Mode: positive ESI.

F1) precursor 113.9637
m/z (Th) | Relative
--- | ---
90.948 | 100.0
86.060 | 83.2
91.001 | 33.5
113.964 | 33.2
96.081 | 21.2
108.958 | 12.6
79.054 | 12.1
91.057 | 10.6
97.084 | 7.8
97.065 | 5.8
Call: No confident match or formula. Retention 3.1 min.

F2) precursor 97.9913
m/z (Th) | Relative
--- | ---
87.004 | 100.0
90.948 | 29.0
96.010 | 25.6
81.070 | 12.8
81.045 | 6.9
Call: Unknown. Retention 3.0 min.

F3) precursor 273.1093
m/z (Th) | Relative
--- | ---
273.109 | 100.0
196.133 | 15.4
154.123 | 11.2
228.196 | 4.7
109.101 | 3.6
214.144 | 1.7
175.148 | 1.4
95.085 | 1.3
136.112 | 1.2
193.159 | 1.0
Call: Tentative composition C14H18NaO4+. A better scan would help confirm this. Retention 3.6 min.

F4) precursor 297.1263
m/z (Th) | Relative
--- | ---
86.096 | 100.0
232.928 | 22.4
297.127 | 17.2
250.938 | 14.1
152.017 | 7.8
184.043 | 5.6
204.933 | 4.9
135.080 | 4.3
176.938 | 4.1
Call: Fragments with one fitting formula: 86.096 C5H12N+. Commonly read as 86.096 (leucine or isoleucine immonium), though other structures fit. Formula candidates: C14H21N2O3S+, score 0.40. Retention 2.9 min.

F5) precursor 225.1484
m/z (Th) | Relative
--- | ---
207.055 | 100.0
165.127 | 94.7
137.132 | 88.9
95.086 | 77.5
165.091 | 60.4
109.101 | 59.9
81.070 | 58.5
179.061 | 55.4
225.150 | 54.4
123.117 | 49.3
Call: Ion formula C13H21O3+; adduct and structure open. Retention 3.3 min.
Peak assignments: 81.070 C6H9+; 95.086 C7H11+; 109.101 C8H13+; 123.117 C9H15+; 137.132 C10H17+ (loss of C3H4O3); 165.091 C10H13O2+ (loss of C3H8O); 165.127 C11H17O+ (loss of C2H4O2); 225.150 C13H21O3+ precursor

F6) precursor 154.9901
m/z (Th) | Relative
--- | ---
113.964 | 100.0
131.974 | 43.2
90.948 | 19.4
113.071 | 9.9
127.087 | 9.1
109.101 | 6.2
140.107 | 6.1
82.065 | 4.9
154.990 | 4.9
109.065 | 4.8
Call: Likely inorganic or metal-containing ion. Retention 3.8 min.

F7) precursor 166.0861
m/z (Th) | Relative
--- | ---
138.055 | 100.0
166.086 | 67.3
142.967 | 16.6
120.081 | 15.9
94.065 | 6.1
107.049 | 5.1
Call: [M+H]+ of C9H11NO2; best candidate, uncertain: benzocaine, CCOC(=O)c1ccc(N)cc1. Retention 2.9 min.
Chance of each structure for C9H11NO2 [M+H]+: benzocaine, CCOC(=O)c1ccc(N)cc1, p=0.67; Ethyl 3-aminobenzoate, CCOC(=O)c1cccc(N)c1, p=0.10; other, p=0.23
Peak assignments: 94.065 C6H8N+ (loss of C3H4O2); 107.049 C7H7O+ (loss of C2H5NO); 120.081 C8H10N+ (loss of CH2O2); 138.055 C7H8NO2+ (loss of C2H4); 166.086 C9H12NO2+ precursor

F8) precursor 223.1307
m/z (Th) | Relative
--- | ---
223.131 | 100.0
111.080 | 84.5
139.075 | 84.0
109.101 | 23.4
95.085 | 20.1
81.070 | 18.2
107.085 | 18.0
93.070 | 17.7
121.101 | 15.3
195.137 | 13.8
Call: Fragments with one fitting formula: 111.080 C7H11O+, 109.101 C8H13+, 107.085 C8H11+, 95.085 C7H11+, 81.070 C6H9+. Retention 3.4 min.

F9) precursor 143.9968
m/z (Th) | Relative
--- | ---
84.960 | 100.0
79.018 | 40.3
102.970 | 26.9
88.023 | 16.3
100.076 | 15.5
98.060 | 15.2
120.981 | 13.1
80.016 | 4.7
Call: Reads as calcium adduct ion (CaC3H6NO3+). Retention 3.6 min.

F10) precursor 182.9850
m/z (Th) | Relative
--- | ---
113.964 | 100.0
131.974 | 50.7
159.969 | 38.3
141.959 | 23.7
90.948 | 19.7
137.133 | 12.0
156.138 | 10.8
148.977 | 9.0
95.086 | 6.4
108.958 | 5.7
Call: Likely inorganic or metal-containing ion. Retention 3.6 min.

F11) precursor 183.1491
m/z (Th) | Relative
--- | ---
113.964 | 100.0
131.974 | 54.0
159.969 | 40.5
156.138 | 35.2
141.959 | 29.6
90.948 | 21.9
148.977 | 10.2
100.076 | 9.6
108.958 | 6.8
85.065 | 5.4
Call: Tentative composition C10H19N2O+. Another ion of the same compound would help confirm this. Some main peaks are unassigned, so the spectrum may be mixed. Retention 3.0 min.

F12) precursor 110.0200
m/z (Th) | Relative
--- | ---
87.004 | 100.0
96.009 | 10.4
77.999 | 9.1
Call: Reads as magnesium adduct ion (MgC2H4N3O+). Retention 3.5 min.

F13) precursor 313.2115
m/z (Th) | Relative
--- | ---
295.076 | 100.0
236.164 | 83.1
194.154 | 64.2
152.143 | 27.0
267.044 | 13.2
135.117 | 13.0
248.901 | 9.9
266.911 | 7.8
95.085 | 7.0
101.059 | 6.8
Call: Fragments with one fitting formula: 152.143 C10H18N+, 135.117 C10H15+, 101.059 C5H9O2+, 95.085 C7H11+. Retention 3.8 min.

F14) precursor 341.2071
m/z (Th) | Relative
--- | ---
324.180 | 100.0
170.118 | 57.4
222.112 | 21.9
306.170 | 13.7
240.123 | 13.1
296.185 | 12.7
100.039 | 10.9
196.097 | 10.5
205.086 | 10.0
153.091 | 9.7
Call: Tentative composition C17H29N2O5+. A better scan would help confirm this. Retention 3.6 min.
Peak assignments: 100.039 C4H6NO2+; 153.091 C9H13O2+; 170.118 C9H16NO2+; 196.097 C10H14NO3+; 222.112 C12H16NO3+; 240.123 C12H18NO4+; 296.185 C16H26NO4+ (loss of CH3NO); 306.170 C17H24NO4+ (loss of H2O + NH3); 324.180 C17H26NO5+ (loss of NH3)

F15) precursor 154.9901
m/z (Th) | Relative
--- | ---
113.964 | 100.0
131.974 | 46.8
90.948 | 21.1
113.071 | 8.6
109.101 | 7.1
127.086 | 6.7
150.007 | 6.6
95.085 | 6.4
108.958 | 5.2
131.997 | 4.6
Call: Likely inorganic or metal-containing ion. Retention 3.2 min.

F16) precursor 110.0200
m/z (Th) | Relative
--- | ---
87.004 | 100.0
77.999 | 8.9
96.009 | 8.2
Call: Reads as magnesium adduct ion (MgC2H4N3O+). A better scan would help confirm this. Retention 3.1 min.

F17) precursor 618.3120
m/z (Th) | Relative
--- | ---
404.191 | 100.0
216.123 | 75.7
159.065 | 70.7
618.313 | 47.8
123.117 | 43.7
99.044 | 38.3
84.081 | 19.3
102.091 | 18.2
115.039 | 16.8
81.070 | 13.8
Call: Formula candidates: C29H48NO13+, score 0.82. Assuming C29H48NO13+: main product ions: 404.191 C18H30NO9+, 216.123 C10H18NO4+, 159.065 C7H11O4+, 123.117 C9H15+, 115.039 C5H7O3+, 99.044 C5H7O2+, 81.070 C6H9+. Retention 3.0 min.

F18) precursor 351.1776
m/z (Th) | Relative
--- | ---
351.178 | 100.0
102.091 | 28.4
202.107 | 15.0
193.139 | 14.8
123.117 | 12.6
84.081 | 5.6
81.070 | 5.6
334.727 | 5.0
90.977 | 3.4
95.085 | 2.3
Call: Fragments with one fitting formula: 123.117 C9H15+, 102.091 C5H12NO+, 95.085 C7H11+, 84.081 C5H10N+, 81.070 C6H9+. Commonly read as 84.081 (lysine or pipecolate immonium), though other structures fit. Retention 3.7 min.

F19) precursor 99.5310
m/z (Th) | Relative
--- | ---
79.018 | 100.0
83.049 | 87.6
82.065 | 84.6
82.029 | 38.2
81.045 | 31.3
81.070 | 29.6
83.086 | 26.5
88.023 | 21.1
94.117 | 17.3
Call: Not annotated. Retention 3.0 min.

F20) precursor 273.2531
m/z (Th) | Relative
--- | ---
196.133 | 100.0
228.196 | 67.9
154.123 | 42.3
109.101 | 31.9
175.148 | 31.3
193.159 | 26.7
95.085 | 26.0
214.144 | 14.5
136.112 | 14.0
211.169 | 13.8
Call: Mass differences fit C2H7N to 228.196. Retention 3.7 min.

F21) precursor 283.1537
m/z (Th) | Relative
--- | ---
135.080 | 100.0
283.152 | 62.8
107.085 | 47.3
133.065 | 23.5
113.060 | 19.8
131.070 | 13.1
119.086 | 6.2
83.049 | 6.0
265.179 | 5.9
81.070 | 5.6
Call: Formula candidates: C15H23O5+, score 0.76. Assuming C15H23O5+: peaks explained: 135.080 C9H11O+, 133.065 C9H9O+, 131.070 C6H11O3+, 119.086 C9H11+, 113.060 C6H9O2+, 107.085 C8H11+, 83.049 C5H7O+, 81.070 C6H9+. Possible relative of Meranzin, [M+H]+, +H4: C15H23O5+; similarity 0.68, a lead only. Retention 3.0 min.

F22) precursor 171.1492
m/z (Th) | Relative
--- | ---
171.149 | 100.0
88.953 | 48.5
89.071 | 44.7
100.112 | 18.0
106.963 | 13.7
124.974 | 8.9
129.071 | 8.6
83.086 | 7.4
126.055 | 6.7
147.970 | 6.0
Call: Likely formula C9H18N2O ([M+H]+, ion C9H19N2O+). Retention 3.2 min.

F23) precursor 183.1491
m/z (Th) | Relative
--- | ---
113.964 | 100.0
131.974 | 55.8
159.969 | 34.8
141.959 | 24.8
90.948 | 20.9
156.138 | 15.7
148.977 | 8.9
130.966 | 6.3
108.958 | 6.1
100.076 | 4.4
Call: Tentative composition C10H19N2O+. Another ion of the same compound would help confirm this. Some main peaks are unassigned, so the spectrum may be mixed. Retention 3.6 min.

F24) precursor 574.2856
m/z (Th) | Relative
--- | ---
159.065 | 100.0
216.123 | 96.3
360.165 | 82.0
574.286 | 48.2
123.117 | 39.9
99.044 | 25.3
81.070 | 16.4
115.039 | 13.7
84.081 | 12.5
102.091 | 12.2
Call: Tentative composition C27H44NO12+. Retention 2.9 min.
Peak assignments: 81.070 C6H9+; 84.081 C5H10N+; 99.044 C5H7O2+; 102.091 C5H12NO+; 115.039 C5H7O3+; 123.117 C9H15+; 159.065 C7H11O4+; 216.123 C10H18NO4+; 360.165 C16H26NO8+; 574.286 C27H44NO12+ precursor

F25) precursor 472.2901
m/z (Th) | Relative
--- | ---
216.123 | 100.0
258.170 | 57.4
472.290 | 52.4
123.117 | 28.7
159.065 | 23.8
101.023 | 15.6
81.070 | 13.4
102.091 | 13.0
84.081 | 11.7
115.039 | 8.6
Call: Formula candidates: C24H42NO8+, score 0.86. Assuming C24H42NO8+: assigned ions: 258.170 C13H24NO4+, 216.123 C10H18NO4+, 159.065 C7H11O4+, 123.117 C9H15+, 115.039 C5H7O3+, 101.023 C4H5O3+, 81.070 C6H9+. Retention 3.4 min.

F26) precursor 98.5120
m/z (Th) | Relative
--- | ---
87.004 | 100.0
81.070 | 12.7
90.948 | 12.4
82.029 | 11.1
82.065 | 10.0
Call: Unassigned. Retention 3.6 min.

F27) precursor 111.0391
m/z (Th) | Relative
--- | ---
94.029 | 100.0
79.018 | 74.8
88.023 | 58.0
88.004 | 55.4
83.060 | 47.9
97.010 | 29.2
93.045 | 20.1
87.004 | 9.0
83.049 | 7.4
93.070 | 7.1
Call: No confident match or formula. Retention 3.4 min.

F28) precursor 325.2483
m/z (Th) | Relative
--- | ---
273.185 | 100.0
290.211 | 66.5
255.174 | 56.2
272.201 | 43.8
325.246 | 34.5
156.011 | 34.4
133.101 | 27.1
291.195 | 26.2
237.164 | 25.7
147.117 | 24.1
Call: Mass differences fit H2O + NH3 to 290.211. Fragments with one fitting formula: 147.117 C11H15+, 133.101 C10H13+. Formula candidates: C18H33N2O3+, score 0.30. Retention 3.3 min.

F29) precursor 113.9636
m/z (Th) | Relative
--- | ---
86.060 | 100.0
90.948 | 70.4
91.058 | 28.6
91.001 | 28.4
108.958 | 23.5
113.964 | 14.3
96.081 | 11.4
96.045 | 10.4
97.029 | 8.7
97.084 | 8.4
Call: No confident match or formula. Retention 3.6 min.

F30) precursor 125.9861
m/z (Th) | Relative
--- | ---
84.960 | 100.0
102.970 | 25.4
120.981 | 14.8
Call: Reads as calcium adduct ion (CaC3H4NO2+). Retention 3.1 min.

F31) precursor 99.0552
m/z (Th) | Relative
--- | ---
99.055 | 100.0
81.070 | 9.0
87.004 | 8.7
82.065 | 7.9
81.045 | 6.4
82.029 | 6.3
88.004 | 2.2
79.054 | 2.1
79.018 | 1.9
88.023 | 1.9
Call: Likely formula C4H6N2O ([M+H]+, ion C4H7N2O+). Retention 3.7 min.

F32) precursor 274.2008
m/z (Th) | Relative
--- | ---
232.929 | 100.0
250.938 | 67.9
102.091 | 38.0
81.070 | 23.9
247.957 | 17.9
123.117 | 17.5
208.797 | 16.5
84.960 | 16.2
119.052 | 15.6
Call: Ion formula C14H28NO4+; adduct and structure open. A better scan would help confirm this. Retention 3.2 min.

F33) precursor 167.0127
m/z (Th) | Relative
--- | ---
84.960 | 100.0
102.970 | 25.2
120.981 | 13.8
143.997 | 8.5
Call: Likely inorganic or metal-containing ion. Retention 3.5 min.

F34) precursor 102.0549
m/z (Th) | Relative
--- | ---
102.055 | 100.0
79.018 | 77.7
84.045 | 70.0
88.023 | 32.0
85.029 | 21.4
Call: Likely formula C4H7NO2 ([M+H]+, ion C4H8NO2+). Retention 3.8 min.

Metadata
Organism or sample type: Homo sapiens
MS platform: Q Exactive
Study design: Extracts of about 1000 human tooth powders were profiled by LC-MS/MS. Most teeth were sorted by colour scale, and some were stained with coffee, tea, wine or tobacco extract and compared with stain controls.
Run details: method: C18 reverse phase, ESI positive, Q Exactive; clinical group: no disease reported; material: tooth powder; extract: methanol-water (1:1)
Title: phase2 1000 teeth
Tags: Teeth, Stains
